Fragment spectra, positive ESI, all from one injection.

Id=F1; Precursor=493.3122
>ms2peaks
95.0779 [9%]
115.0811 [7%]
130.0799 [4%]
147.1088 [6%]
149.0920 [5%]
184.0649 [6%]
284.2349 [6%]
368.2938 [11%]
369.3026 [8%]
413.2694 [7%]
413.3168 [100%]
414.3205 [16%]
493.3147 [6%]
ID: Ion formula probably C24H47NO7P+. What was isolated is the M+1 isotope of that ion. It comes off at 347 s.

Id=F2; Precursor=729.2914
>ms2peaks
164.9135 [8%]
184.0693 [27%]
195.0584 [9%]
281.1005 [26%]
299.1049 [6%]
367.1380 [23%]
368.1398 [8%]
385.1442 [25%] [C25H21O4+]
393.2044 [4%]
453.1729 [21%] [C20H30NaO10+]
454.1704 [7%] [C18H30O13+•]
471.1839 [16%]
472.1899 [5%]
539.2065 [9%]
557.2175 [8%] [C24H38NaO13+]
625.2534 [13%]
643.2531 [7%]
729.2928 [100%] [C32H50NaO17+ (precursor)]
ID: Ion formula C32H50NaO17+; adduct and structure open. Likely class: Carboxylic acids and derivatives. (p = 1.00). It comes off at 357 s.

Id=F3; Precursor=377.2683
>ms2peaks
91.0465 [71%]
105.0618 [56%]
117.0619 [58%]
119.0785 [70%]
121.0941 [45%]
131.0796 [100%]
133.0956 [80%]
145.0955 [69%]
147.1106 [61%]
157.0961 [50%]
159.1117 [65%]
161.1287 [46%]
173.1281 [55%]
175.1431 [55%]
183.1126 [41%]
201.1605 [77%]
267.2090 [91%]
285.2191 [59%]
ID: Ion formula C23H37O4+; adduct and structure open. Much of the strong signal is not assigned to this ion. It comes off at 391 s.

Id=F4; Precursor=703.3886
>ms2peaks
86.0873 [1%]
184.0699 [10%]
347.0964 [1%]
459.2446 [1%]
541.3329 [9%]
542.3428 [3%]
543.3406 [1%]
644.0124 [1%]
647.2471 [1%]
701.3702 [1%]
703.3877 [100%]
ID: Neutral losses: C6H10O5 to 541.3329. Formula candidates: C33H60NaO14+ 0.36. It comes off at 398 s.

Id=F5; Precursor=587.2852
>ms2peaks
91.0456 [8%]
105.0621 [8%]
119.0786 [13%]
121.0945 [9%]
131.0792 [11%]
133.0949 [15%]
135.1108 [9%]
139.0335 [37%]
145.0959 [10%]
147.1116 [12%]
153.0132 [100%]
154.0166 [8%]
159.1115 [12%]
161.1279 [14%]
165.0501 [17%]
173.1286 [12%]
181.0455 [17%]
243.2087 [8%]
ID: Ion formula probably C32H43O10+. This scan alone may not settle the call. Much of the strong signal is not assigned to this ion. It comes off at 411 s.

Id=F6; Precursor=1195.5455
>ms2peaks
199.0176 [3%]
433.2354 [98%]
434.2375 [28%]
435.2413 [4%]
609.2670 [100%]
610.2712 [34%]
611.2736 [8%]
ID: Ion formula probably C64H84NaO20+. This ion alone may not settle the call. Much of the strong signal is not assigned to this ion. It comes off at 415 s.

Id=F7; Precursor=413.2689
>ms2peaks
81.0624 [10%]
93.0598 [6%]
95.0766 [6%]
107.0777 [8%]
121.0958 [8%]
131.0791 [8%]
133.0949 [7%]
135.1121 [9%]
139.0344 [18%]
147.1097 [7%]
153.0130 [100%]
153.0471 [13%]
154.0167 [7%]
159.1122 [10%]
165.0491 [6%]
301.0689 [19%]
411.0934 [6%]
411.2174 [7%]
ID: Ion formula C26H37O4+; adduct and structure open. This scan alone may not settle the call. Much of the strong signal is not assigned to this ion. It comes off at 429 s.

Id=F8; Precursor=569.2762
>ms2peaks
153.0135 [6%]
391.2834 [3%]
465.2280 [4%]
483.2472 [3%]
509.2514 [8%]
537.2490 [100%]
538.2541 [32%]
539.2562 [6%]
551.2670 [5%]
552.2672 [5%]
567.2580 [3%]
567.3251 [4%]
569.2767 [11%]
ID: Neutral losses: CH4O to 537.2490. It comes off at 452 s.

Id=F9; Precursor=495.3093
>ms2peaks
95.0764 [3%]
98.9767 [29%]
123.1108 [5%]
155.0052 [100%]
156.0090 [5%]
164.9177 [4%]
173.0156 [13%]
184.0685 [4%]
229.0479 [9%] [C6H14O7P+]
493.2308 [4%]
ID: Ion formula probably C24H48O8P+. Likely class: Glycerophospholipids. (p = 0.78). It comes off at 484 s.

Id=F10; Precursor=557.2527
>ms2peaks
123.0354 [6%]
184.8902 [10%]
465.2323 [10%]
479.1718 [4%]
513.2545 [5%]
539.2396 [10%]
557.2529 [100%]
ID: Ion formula probably C32H38NaO7+. This scan alone may not settle the call. It comes off at 527 s.

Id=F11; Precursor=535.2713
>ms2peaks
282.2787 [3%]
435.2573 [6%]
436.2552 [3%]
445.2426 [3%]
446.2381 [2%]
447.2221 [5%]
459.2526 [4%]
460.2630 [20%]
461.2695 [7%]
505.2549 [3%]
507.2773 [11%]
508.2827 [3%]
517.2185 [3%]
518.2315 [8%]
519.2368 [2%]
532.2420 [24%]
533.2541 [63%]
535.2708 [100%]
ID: Neutral losses: CO to 507.2773, C2H2O3 to 461.2695. It comes off at 546 s.

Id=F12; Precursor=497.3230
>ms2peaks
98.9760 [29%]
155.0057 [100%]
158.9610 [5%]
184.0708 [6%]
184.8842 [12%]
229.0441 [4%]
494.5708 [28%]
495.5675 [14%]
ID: Ion formula probably C24H50O8P+. This scan alone may not settle the call. It comes off at 550 s.

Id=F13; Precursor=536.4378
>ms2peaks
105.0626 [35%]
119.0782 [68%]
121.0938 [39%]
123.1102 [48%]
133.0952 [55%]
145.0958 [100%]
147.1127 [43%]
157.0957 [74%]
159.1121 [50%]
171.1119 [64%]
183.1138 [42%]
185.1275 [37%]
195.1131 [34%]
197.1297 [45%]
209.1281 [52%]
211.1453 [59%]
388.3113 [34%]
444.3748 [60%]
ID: Low-mass fragments fit 147.1127 C6H15N2O2+. It comes off at 625 s.

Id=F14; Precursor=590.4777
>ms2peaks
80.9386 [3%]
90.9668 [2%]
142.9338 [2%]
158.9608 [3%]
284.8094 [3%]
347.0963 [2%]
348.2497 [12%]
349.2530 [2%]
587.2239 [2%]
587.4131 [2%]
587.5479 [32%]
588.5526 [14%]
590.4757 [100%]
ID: Ion formula probably C34H65NNaO5+. It comes off at 641 s.

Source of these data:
Organism or sample type: Kyphosus cinerascens
Acquired on: maXis
Preparation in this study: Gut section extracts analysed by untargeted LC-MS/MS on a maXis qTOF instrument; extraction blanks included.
Treatment: wild diet
Setting: wild-caught
Material: gut (foregut or midgut)
Project: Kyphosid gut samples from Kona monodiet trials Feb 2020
Keywords: fish, seaweed, digestion, metabolomics
